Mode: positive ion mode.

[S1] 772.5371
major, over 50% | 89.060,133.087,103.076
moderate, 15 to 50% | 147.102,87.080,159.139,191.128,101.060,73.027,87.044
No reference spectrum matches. No confident formula. Small ions: 89.060 C4H9O2+, 87.044 C4H7O2+, 73.027 C3H5O2+. The spectrum may be mixed. RT = 296 s Collision energy 20.

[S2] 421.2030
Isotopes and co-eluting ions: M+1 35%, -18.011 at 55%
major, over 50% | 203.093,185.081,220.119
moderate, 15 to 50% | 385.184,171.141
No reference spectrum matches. No confident formula. Neutral losses: 2 H2O to 385.184. Small ions: 171.141 C10H19O2+. RT = 293 s Collision energy 20.

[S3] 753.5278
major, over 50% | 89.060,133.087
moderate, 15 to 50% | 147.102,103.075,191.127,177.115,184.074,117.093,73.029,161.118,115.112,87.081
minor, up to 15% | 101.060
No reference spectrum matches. No confident formula. Small ions: 89.060 C4H9O2+, 73.029 C3H5O2+. The spectrum may be mixed. RT = 299 s Collision energy 20.

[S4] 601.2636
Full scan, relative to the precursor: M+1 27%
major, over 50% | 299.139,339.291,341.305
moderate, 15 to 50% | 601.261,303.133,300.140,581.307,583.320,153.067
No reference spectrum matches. Candidate ion formulas, none certain: C25H46O14P+ 0.36. RT = 295 s Collision energy 20.

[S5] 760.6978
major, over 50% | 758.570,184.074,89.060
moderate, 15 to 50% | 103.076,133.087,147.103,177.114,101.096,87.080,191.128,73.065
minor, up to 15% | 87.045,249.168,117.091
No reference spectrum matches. No confident formula. Small ions: 89.060 C4H9O2+, 87.045 C4H7O2+. The spectrum may be mixed. RT = 296 s Collision energy 20.

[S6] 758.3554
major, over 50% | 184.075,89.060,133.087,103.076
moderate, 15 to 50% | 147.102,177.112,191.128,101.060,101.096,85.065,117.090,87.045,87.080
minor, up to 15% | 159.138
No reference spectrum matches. Candidate ion formulas, none certain: C43H52NO11+ 0.12. Small ions: 89.060 C4H9O2+, 87.045 C4H7O2+. The spectrum may be mixed. RT = 302 s Collision energy 20.

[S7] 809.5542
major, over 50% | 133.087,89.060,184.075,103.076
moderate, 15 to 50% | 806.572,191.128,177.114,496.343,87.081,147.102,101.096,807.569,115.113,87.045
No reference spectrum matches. No confident formula. Small ions: 89.060 C4H9O2+, 87.045 C4H7O2+. The spectrum may be mixed. RT = 298 s Collision energy 20.

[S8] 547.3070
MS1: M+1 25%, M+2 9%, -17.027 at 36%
major, over 50% | 414.301
moderate, 15 to 50% | 432.312 [C23H46NO4S+ (loss of C3HNO4)],415.304,545.345,184.073,104.107 [C5H14NO+]
minor, up to 15% | 544.342,433.316,197.082 [C10H13O4+],449.336 [C26H45N2O4+ (loss of H2O4S)],416.309,450.323 [C26H44NO5+ (loss of H3NO3S)],512.269 [C26H42NO7S+ (loss of H2O + NH3)],339.270
Ion C26H47N2O8S+, likely [M+NH4]+ of C26H43NO8S; structure open. Class: Steroids and steroid derivatives. Confidence 0.79. RT = 297 s Collision energy 20.
Possible structures for C26H43NO8S [M+NH4]+ (probability): CC(CCC(=O)NCC(=O)O)C1CCC2C3C(O)CC4CC(OS(=O)(=O)O)CCC4(C)C3CCC12C, p=0.06; glycochenodeoxycholic acid 7-sulfate, CC(CCC(=O)NCC(=O)O)C1CCC2C3C(OS(=O)(=O)O)CC4CC(O)CCC4(C)C3CCC12C, p=0.05; glycodeoxycholic acid 3-sulfate, CC(CCC(=O)NCC(=O)O)C1CCC2C3CCC4CC(OS(=O)(=O)O)CCC4(C)C3CC(O)C12C, p=0.04; not listed, p=0.85

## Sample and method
Organism: Homo sapiens
MS platform: Bruker Impact II QqTOF
Preparation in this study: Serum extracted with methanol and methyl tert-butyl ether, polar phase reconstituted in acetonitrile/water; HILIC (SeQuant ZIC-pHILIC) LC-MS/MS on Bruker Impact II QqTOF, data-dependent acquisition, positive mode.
Study design: Serum metabolomics of adults with NAFLD-related cirrhosis, grouped as compensated or decompensated at baseline. The study asks whether serum metabolic signatures support gut microbial signatures of hepatic decompensation.
Run details: material: serum; clinical group: compensated NAFLD-related cirrhosis; method: HILIC; SeQuant ZIC-pHILIC Column; Bruker Impact II QqTOF; chromatography: HILIC; SeQuant ZIC-pHILIC Column
Data set: Cirrhosis-related metabolomics study
